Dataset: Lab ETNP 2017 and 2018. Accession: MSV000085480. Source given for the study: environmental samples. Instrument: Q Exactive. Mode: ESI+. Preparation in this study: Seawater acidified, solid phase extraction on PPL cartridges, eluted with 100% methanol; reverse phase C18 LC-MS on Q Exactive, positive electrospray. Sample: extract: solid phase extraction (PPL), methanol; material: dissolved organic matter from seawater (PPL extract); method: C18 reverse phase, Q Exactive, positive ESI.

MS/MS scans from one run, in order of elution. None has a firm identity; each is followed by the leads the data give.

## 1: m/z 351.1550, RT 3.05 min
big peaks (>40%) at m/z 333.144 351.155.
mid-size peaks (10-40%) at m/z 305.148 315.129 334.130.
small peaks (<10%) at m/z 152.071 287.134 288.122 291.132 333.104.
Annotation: Likely formula C17H22N2O6 ([M+H]+, ion C17H23N2O6+). (p = 0.76).
Ranked candidates for C17H22N2O6 [M+H]+: NC1C2C(CC(=O)O)OCC=C3CN4CCC1(C(=O)C(=O)O)C4CC32 (0.13); none of these (0.87)
Assigned peaks: 152.071 C8H10NO2+; 333.144 C17H21N2O5+ loss of H2O; 351.155 C17H23N2O6+ precursor

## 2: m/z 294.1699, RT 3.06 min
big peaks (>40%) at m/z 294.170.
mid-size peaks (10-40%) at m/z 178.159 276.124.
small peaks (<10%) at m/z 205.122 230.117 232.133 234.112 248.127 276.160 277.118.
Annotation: Composition C16H24NO4+; not identified further. (p = 0.96).
Assigned peaks: 178.159 C12H20N+; 205.122 C13H17O2+ loss of C3H7NO2; 230.117 C14H16NO2+ loss of C2H8O2; 232.133 C14H18NO2+ loss of C2H6O2; 234.112 C13H16NO3+ loss of C3H8O; 276.160 C16H22NO3+ loss of H2O; 294.170 C16H24NO4+ precursor

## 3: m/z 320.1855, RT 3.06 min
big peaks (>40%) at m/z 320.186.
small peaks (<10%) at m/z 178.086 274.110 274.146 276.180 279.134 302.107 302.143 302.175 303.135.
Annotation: Best ion formula, uncertain: C18H26NO4+. This scan alone may not settle the call.

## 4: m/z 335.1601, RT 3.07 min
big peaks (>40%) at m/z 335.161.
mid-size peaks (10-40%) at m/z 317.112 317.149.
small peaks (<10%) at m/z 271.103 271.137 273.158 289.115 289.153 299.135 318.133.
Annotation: Best ion formula, uncertain: C17H23N2O5+. The call may need more than this one scan.

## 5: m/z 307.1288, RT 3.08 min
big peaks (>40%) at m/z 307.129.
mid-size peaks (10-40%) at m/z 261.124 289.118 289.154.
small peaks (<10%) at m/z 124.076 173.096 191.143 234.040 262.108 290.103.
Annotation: Best ion formula, uncertain: C15H19N2O5+. May be an in-source fragment. (p = 0.85).
Assigned peaks: 124.076 C7H10NO+; 173.096 C12H13O+; 191.143 C13H19O+; 234.040 C11H8NO5+ loss of C4H11N; 261.124 C14H17N2O3+ loss of CH2O2; 262.108 C14H16NO4+ loss of CH3NO; 289.118 C15H17N2O4+ loss of H2O; 290.103 C15H16NO5+ loss of NH3; 307.129 C15H19N2O5+ precursor

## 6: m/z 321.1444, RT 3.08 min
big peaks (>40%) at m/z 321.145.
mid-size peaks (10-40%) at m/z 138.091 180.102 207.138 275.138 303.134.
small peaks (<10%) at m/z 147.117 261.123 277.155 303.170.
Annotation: Composition C16H21N2O5+; not identified further. This scan alone may not settle the call. (p = 0.96).
Assigned peaks: 138.091 C8H12NO+; 147.117 C11H15+; 180.102 C10H14NO2+; 207.138 C13H19O2+; 261.123 C14H17N2O3+ loss of C2H4O2; 275.138 C15H19N2O3+ loss of CH2O2; 277.155 C15H21N2O3+ loss of CO2; 303.134 C16H19N2O4+ loss of H2O; 321.145 C16H21N2O5+ precursor

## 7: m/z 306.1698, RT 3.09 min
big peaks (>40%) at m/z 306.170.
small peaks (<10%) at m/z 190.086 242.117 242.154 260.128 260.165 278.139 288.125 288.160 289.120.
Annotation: Composition C17H24NO4+; not identified further. (p = 0.93).
Assigned peaks: 190.086 C11H12NO2+; 242.117 C15H16NO2+ loss of C2H8O2; 242.154 C16H20NO+ loss of CH2O2 + H2O; 260.128 C15H18NO3+ loss of C2H6O; 260.165 C16H22NO2+ loss of CH2O2; 278.139 C15H20NO4+ loss of C2H4; 288.160 C17H22NO3+ loss of H2O; 306.170 C17H24NO4+ precursor

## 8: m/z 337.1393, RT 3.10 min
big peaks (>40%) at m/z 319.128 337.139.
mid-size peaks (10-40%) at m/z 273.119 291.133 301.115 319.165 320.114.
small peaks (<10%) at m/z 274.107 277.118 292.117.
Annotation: Best ion formula, uncertain: C16H21N2O6+. (p = 0.85).
Assigned peaks: 274.107 C15H16NO4+ loss of CH5NO2; 277.118 C14H17N2O4+ loss of C2H4O2; 291.133 C15H19N2O4+ loss of CH2O2; 319.128 C16H19N2O5+ loss of H2O; 320.114 C16H18NO6+ loss of NH3; 337.139 C16H21N2O6+ precursor
